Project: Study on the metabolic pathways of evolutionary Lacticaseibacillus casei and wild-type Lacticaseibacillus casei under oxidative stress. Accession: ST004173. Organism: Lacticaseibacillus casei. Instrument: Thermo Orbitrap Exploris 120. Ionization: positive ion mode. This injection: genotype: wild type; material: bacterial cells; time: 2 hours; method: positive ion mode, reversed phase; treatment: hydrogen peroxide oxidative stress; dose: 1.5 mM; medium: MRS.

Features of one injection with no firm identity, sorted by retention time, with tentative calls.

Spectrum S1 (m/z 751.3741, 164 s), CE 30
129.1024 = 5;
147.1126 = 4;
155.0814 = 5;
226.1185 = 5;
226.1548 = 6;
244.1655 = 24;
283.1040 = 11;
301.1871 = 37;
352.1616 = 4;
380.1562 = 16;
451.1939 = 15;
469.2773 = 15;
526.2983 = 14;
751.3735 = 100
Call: C32H51N10O11+; most likely C32H50N10O11 as [M+H]+. No structure assigned.
Fragment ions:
751.3735: C32H51N10O11+ precursor
451.1939: C19H27N6O7+
380.1562: C16H22N5O6+
352.1616: C15H22N5O5+
301.1871: C13H25N4O4+
244.1655: C11H22N3O3+
226.1548: C11H20N3O2+
226.1185: C10H16N3O3+
155.0814: C7H11N2O2+
147.1126: C6H15N2O2+
129.1024: C6H13N2O+

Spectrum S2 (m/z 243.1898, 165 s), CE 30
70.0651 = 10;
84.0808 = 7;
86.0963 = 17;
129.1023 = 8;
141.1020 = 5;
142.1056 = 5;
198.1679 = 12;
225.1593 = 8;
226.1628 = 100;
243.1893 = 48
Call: Composition C12H24N3O2+; not identified further. The selected precursor is its M+1 isotope peak.

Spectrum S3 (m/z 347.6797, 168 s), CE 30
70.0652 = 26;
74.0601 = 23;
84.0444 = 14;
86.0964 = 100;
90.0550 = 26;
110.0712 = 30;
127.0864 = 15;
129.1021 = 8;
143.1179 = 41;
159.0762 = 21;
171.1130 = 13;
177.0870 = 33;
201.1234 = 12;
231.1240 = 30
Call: By mass alone: 143.1179 C7H15N2O+, 129.1021 C6H13N2O+, 127.0864 C6H11N2O+, 110.0712 C5H8N3+, 90.0550 C3H8NO2+, 86.0964 C5H12N+, 84.0444 C4H6NO+, 74.0601 C3H8NO+, 70.0652 C4H8N+. No confident formula. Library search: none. The spectrum may be mixed.

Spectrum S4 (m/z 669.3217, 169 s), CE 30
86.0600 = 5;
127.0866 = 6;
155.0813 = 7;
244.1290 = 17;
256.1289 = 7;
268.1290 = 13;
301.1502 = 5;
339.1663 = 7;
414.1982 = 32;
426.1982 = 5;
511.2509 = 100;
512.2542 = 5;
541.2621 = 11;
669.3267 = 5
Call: By mass alone: 155.0813 C7H11N2O2+, 127.0866 C6H11N2O+, 86.0600 C4H8NO+. Candidate ion formulas, none certain: C31H46N6NaO9+ 0.25. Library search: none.

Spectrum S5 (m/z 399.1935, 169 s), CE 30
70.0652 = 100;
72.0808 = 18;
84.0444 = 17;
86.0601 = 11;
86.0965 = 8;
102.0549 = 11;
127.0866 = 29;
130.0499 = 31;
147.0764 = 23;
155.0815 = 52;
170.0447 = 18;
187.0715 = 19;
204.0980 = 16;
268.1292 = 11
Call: By mass alone: 170.0447 C7H8NO4+, 155.0815 C7H11N2O2+, 147.0764 C5H11N2O3+, 130.0499 C5H8NO3+, 127.0866 C6H11N2O+, 102.0549 C4H8NO2+, 86.0965 C5H12N+, 86.0601 C4H8NO+, 84.0444 C4H6NO+, 72.0808 C4H10N+, 70.0652 C4H8N+. No confident formula. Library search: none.

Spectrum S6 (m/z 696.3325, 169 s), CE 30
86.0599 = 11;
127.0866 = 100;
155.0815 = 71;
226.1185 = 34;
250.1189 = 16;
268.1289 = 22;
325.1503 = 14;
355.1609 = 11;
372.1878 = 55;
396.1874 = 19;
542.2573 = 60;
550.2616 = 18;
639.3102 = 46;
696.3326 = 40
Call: C29H46N9O11+; most likely C29H45N9O11 as [M+H]+. No structure assigned.
Fragment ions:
696.3326: C29H46N9O11+ precursor
639.3102: C27H43N8O10+ loss of C2H3NO
550.2616: C24H36N7O8+
542.2573: C22H36N7O9+
372.1878: C15H26N5O6+
355.1609: C15H23N4O6+
325.1503: C14H21N4O5+
268.1289: C12H18N3O4+
250.1189: C12H16N3O3+
226.1185: C10H16N3O3+
155.0815: C7H11N2O2+
127.0866: C6H11N2O+
86.0599: C4H8NO+
Possible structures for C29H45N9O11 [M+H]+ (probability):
CC(NC(=O)CNC(=O)C(CCC(N)=O)NC(=O)C1CCCN1C(=O)CNC(=O)C1CC(O)CN1C(=O)C1CCCN1C(=O)CN)C(=O)O (in silico) 21%
none of these 79%

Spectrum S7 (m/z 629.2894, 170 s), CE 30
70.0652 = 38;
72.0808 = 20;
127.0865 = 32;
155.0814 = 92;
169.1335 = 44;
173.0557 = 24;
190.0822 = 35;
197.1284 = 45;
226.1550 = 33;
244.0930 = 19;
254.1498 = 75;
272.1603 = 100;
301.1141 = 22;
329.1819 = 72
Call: C25H41N8O11+; most likely C25H40N8O11 as [M+H]+. No structure assigned.
Fragment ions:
329.1819: C14H25N4O5+
301.1141: C11H17N4O6+
272.1603: C12H22N3O4+
254.1498: C12H20N3O3+
244.0930: C9H14N3O5+
226.1550: C11H20N3O2+
197.1284: C10H17N2O2+
190.0822: C6H12N3O4+
173.0557: C6H9N2O4+
169.1335: C9H17N2O+
155.0814: C7H11N2O2+
127.0865: C6H11N2O+
72.0808: C4H10N+
70.0652: C4H8N+
Possible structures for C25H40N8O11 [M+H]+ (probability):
CC(C)C(NC(=O)C1CCCN1C(=O)CNC(=O)C(CCC(N)=O)NC(=O)C(CC(=O)O)NC(=O)CN)C(=O)NCC(=O)O (in silico) 17%
none of these 83%

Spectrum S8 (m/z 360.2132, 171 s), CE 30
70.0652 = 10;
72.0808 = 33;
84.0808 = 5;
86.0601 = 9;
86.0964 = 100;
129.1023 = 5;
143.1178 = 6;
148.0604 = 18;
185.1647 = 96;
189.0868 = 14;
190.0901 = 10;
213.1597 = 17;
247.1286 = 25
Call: Tentatively Ile-Val-Glu, CCC(C)C(N)C(=O)NC(C(=O)NC(CCC(=O)O)C(=O)O)C(C)C or a related isomer (C16H29N3O6, [M+H]+). Class: Polypeptides.
Fragment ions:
247.1286: C10H19N2O5+
213.1597: C11H21N2O2+
189.0868: C7H13N2O4+
185.1647: C10H21N2O+
148.0604: C5H10NO4+
143.1178: C7H15N2O+
129.1023: C6H13N2O+
86.0964: C5H12N+
86.0601: C4H8NO+
84.0808: C5H10N+
72.0808: C4H10N+
70.0652: C4H8N+
Possible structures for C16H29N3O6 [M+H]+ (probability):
Leu-Val-Glu, CC(C)CC(N)C(=O)NC(C(=O)NC(CCC(=O)O)C(=O)O)C(C)C 18%
Ile-Val-Glu, CCC(C)C(N)C(=O)NC(C(=O)NC(CCC(=O)O)C(=O)O)C(C)C 9%
Val-Leu-Glu, CC(C)CC(NC(=O)C(N)C(C)C)C(=O)NC(CCC(=O)O)C(=O)O 4%
none of these 69%

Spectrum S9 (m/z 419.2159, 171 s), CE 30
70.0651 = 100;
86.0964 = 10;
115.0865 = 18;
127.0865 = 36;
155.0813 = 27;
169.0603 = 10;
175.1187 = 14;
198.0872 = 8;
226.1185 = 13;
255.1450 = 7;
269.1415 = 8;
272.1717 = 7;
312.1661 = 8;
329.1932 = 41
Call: By mass alone: 169.0603 C7H9N2O3+, 155.0813 C7H11N2O2+, 127.0865 C6H11N2O+, 115.0865 C5H11N2O+, 86.0964 C5H12N+, 70.0651 C4H8N+. No confident formula. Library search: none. The spectrum may be mixed.

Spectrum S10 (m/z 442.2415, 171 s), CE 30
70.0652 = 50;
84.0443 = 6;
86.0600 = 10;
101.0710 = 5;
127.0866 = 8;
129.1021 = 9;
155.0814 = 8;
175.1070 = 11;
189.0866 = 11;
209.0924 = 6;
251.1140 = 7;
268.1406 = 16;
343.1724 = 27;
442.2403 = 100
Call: By mass alone: 155.0814 C7H11N2O2+, 129.1021 C6H13N2O+, 127.0866 C6H11N2O+, 101.0710 C4H9N2O+, 86.0600 C4H8NO+, 84.0443 C4H6NO+, 70.0652 C4H8N+. No confident formula. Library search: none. The spectrum may be mixed.

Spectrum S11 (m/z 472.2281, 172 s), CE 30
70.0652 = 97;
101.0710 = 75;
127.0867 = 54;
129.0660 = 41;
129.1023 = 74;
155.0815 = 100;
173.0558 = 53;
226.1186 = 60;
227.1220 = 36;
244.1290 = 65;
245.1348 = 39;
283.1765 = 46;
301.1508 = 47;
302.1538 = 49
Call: By mass alone: 173.0558 C6H9N2O4+, 155.0815 C7H11N2O2+, 129.1023 C6H13N2O+, 129.0660 C5H9N2O2+, 127.0867 C6H11N2O+, 101.0710 C4H9N2O+, 70.0652 C4H8N+. No confident formula. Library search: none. The spectrum may be mixed.

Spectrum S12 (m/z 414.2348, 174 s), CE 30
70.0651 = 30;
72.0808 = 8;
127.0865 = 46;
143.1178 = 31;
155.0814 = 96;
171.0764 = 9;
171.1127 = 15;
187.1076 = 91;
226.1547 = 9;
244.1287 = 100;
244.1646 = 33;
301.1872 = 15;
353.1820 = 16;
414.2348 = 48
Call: Likely CC(N)C(=O)NC(C(=O)NCC(=O)N1CCCC1C(=O)NC(C)C(=O)O)C(C)C or a close isomer (C18H31N5O6, [M+H]+). Class: Polypeptides.
Fragment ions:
414.2348: C18H32N5O6+ precursor
353.1820: C16H25N4O5+ loss of C2H7NO
301.1872: C13H25N4O4+
244.1646: C11H22N3O3+
244.1287: C10H18N3O4+
226.1547: C11H20N3O2+
187.1076: C8H15N2O3+
171.1127: C8H15N2O2+
171.0764: C7H11N2O3+
155.0814: C7H11N2O2+
143.1178: C7H15N2O+
127.0865: C6H11N2O+
72.0808: C4H10N+
70.0651: C4H8N+
Possible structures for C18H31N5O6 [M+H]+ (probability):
CC(N)C(=O)NC(C(=O)NCC(=O)N1CCCC1C(=O)NC(C)C(=O)O)C(C)C 71%
none of these 29%

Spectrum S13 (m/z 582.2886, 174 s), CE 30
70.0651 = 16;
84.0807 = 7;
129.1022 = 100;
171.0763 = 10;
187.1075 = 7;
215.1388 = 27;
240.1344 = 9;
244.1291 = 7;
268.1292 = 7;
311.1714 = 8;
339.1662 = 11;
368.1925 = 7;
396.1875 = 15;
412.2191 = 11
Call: By mass alone: 171.0763 C7H11N2O3+, 129.1022 C6H13N2O+, 84.0807 C5H10N+, 70.0651 C4H8N+. Candidate ion formulas, none certain: C25H40N7O9+ 0.22. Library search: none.

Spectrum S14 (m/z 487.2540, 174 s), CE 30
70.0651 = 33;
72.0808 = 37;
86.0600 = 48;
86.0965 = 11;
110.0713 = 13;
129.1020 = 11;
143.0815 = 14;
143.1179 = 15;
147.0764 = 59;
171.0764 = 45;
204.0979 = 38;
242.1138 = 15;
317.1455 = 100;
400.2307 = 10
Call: By mass alone: 171.0764 C7H11N2O3+, 147.0764 C5H11N2O3+, 143.1179 C7H15N2O+, 143.0815 C6H11N2O2+, 129.1020 C6H13N2O+, 110.0713 C5H8N3+, 86.0965 C5H12N+, 86.0600 C4H8NO+, 72.0808 C4H10N+, 70.0651 C4H8N+. No confident formula. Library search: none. The spectrum may be mixed.

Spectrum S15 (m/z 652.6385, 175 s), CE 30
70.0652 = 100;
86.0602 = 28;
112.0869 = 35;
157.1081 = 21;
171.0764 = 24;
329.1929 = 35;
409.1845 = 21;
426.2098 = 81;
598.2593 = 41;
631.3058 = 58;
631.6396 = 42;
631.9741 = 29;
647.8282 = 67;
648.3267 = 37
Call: Reads as multiply charged ion. Another ion of the same compound would help confirm this. The spectrum may be mixed.

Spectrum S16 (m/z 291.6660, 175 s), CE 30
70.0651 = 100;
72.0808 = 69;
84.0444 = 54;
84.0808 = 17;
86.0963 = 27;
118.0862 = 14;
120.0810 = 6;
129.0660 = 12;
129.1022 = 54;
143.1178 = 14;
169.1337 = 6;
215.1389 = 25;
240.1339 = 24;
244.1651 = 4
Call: By mass alone: 86.0963 C5H12N+, 84.0808 C5H10N+, 84.0444 C4H6NO+, 72.0808 C4H10N+, 70.0651 C4H8N+. No confident formula. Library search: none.

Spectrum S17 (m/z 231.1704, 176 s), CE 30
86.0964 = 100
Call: Tentatively H-Ile-Val-OH, CCC(C)C(N)C(=O)NC(C(=O)O)C(C)C or a related isomer (C11H22N2O3, [M+H]+). Class: Carboxylic acids and derivatives.
Fragment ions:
86.0964: C5H12N+
Possible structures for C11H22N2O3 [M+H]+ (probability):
H-Ile-Val-OH, CCC(C)C(N)C(=O)NC(C(=O)O)C(C)C 52%
Leucylvaline, CC(C)CC(N)C(=O)NC(C(=O)O)C(C)C 6%
none of these 42%

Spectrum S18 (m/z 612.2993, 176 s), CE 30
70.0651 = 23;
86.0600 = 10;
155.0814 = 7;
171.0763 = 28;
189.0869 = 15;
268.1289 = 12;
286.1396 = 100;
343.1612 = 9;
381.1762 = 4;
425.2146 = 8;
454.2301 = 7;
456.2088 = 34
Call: C26H42N7O10+; most likely C26H41N7O10 as [M+H]+. No structure assigned. Class: Polypeptides. A better scan would help confirm this.
Fragment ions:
456.2088: C19H30N5O8+
454.2301: C20H32N5O7+
425.2146: C18H29N6O6+
343.1612: C14H23N4O6+
286.1396: C12H20N3O5+
268.1289: C12H18N3O4+
189.0869: C7H13N2O4+
171.0763: C7H11N2O3+
155.0814: C7H11N2O2+
86.0600: C4H8NO+
70.0651: C4H8N+

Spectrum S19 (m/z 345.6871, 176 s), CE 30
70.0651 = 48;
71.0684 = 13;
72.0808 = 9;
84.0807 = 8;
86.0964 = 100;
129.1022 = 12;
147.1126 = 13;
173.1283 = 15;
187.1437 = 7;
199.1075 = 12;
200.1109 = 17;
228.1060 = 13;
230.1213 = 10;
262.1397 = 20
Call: Reads as multiply charged ion. Another ion of the same compound would help confirm this.

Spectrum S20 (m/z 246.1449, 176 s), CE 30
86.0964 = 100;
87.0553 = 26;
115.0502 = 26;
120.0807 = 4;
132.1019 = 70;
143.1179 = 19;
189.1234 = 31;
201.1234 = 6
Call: Tentatively Gly-Gly-Leu, CC(C)CC(NC(=O)CNC(=O)CN)C(=O)O or a related isomer (C10H19N3O4, [M+H]+). Class: Carboxylic acids and derivatives.
Fragment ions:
201.1234: C9H17N2O3+ loss of CH3NO
189.1234: C8H17N2O3+ loss of C2H3NO
143.1179: C7H15N2O+
132.1019: C6H14NO2+
120.0807: C8H10N+
115.0502: C4H7N2O2+
87.0553: C3H7N2O+
86.0964: C5H12N+
Possible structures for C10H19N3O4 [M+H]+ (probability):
Gly-Gly-Leu, CC(C)CC(NC(=O)CNC(=O)CN)C(=O)O 62%
Gly-Gly-Ile, CCC(C)C(NC(=O)CNC(=O)CN)C(=O)O 4%
none of these 34%

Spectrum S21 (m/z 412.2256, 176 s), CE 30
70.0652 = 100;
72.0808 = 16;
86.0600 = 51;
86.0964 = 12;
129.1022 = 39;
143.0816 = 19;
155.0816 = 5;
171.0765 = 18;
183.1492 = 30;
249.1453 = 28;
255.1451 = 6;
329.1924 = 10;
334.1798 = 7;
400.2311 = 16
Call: By mass alone: 171.0765 C7H11N2O3+, 155.0816 C7H11N2O2+, 143.0816 C6H11N2O2+, 129.1022 C6H13N2O+, 86.0964 C5H12N+, 86.0600 C4H8NO+, 72.0808 C4H10N+, 70.0652 C4H8N+. No confident formula. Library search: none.

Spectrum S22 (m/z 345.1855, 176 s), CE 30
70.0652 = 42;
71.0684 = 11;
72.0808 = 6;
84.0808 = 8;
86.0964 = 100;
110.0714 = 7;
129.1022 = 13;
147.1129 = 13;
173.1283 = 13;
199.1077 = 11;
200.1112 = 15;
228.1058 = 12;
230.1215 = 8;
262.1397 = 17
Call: Tentatively Pro-Glu-Val, CC(C)C(NC(=O)C(CCC(=O)O)NC(=O)C1CCCN1)C(=O)O or a related isomer (C15H25N3O6, [M+H]+). The selected precursor is its M+1 isotope peak. The spectrum may be mixed.

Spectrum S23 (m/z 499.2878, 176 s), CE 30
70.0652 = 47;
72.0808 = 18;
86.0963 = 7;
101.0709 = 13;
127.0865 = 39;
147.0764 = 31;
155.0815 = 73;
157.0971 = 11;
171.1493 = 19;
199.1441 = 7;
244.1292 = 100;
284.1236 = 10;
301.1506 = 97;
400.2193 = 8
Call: C22H39N6O7+; most likely C22H38N6O7 as [M+H]+. No structure assigned. Class: Polypeptides.
Fragment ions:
400.2193: C17H30N5O6+ loss of C5H9NO
301.1506: C12H21N4O5+
284.1236: C12H18N3O5+
244.1292: C10H18N3O4+
199.1441: C10H19N2O2+
171.1493: C9H19N2O+
157.0971: C7H13N2O2+
155.0815: C7H11N2O2+
147.0764: C5H11N2O3+
127.0865: C6H11N2O+
101.0709: C4H9N2O+
86.0963: C5H12N+
72.0808: C4H10N+
70.0652: C4H8N+
Possible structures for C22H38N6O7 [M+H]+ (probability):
CC(C)C(N)C(=O)NC(C(=O)NCC(=O)N1CCCC1C(=O)NC(CCC(N)=O)C(=O)O)C(C)C (in silico) 17%
none of these 83%

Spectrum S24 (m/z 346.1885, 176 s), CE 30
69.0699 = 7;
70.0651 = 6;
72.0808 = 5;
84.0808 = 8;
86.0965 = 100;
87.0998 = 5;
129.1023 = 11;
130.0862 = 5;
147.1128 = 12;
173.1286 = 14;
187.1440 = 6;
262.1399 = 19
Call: Tentatively Pro-Glu-Val, CC(C)C(NC(=O)C(CCC(=O)O)NC(=O)C1CCCN1)C(=O)O or a related isomer (C15H25N3O6, [M+H]+). The selected precursor is its M+2 isotope peak. The spectrum may be mixed.

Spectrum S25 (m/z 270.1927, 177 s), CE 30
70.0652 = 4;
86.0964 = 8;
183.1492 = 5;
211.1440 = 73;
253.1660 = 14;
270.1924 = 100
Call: Tentatively cyclo(L-Leu-Arg), CC(C)CC1NC(=O)C(CCCNC(=N)N)NC1=O or a related isomer (C12H23N5O2, [M+H]+). Class: Carboxylic acids and derivatives.
Fragment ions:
270.1924: C12H24N5O2+ precursor
253.1660: C12H21N4O2+ loss of NH3
211.1440: C11H19N2O2+ loss of CH5N3
183.1492: C10H19N2O+ loss of C2H5N3O
86.0964: C5H12N+
70.0652: C4H8N+
Possible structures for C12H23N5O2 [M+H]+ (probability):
cyclo(L-Leu-Arg), CC(C)CC1NC(=O)C(CCCNC(=N)N)NC1=O 36%
CCC(C)C1NC(=O)C(CCCNC(=N)N)NC1=O (in silico) 8%
none of these 56%

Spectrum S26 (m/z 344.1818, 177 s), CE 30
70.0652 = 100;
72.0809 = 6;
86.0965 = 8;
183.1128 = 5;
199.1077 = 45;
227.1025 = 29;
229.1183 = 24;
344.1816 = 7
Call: Likely Pro-Glu-Val, CC(C)C(NC(=O)C(CCC(=O)O)NC(=O)C1CCCN1)C(=O)O or a close isomer (C15H25N3O6, [M+H]+).
Fragment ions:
344.1816: C15H26N3O6+ precursor
229.1183: C10H17N2O4+
227.1025: C10H15N2O4+
199.1077: C9H15N2O3+
183.1128: C9H15N2O2+
86.0965: C5H12N+
72.0809: C4H10N+
70.0652: C4H8N+
Possible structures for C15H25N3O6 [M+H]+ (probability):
Pro-Glu-Val, CC(C)C(NC(=O)C(CCC(=O)O)NC(=O)C1CCCN1)C(=O)O 76%
none of these 24%

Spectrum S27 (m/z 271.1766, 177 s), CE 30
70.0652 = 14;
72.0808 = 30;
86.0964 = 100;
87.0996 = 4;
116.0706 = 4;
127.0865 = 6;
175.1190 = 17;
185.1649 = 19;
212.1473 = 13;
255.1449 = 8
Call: Best ion formula, uncertain: C12H23N4O3+.
Fragment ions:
255.1449: C11H19N4O3+ loss of CH4
185.1649: C10H21N2O+ loss of C2H2N2O2
175.1190: C6H15N4O2+ loss of C6H8O
127.0865: C6H11N2O+
116.0706: C5H10NO2+
86.0964: C5H12N+
72.0808: C4H10N+
70.0652: C4H8N+

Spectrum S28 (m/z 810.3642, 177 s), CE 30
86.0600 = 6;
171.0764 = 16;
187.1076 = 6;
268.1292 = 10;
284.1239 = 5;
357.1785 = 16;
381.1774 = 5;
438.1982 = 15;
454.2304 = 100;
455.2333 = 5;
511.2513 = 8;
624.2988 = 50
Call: C34H52N9O14+; most likely C34H51N9O14 as [M+H]+. No structure assigned.
Fragment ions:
511.2513: C22H35N6O8+
438.1982: C19H28N5O7+
357.1785: C16H21N8O2+
284.1239: C12H18N3O5+
268.1292: C12H18N3O4+
187.1076: C8H15N2O3+
171.0764: C7H11N2O3+
86.0600: C4H8NO+
Possible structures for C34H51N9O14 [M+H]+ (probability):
CC(NC(=O)C1CCCN1C(=O)CNC(=O)C1CC(O)CN1C(=O)C1CCCN1C(=O)CNC(=O)C1CC(O)CN1C(=O)C(CCC(=O)O)NC(=O)CN)C(=O)O (in silico) 14%
none of these 86%

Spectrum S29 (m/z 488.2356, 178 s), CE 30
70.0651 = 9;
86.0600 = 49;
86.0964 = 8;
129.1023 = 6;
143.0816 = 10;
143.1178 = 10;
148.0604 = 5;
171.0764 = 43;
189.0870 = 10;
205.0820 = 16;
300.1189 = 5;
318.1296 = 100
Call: Tentatively CC(C)CC(NC(=O)CN)C(=O)N1CC(O)CC1C(=O)NCC(=O)NC(CCC(=O)O)C(=O)O or a related isomer (C20H33N5O9, [M+H]+).
Fragment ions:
318.1296: C12H20N3O7+
300.1189: C12H18N3O6+
205.0820: C7H13N2O5+
189.0870: C7H13N2O4+
171.0764: C7H11N2O3+
148.0604: C5H10NO4+
143.1178: C7H15N2O+
143.0816: C6H11N2O2+
129.1023: C6H13N2O+
86.0964: C5H12N+
86.0600: C4H8NO+
70.0651: C4H8N+
Possible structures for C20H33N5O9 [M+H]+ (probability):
CC(C)CC(NC(=O)CN)C(=O)N1CC(O)CC1C(=O)NCC(=O)NC(CCC(=O)O)C(=O)O 41%
CCC(C)C(NC(=O)CN)C(=O)N1CC(O)CC1C(=O)NCC(=O)NC(CCC(=O)O)C(=O)O (in silico) 4%
none of these 55%
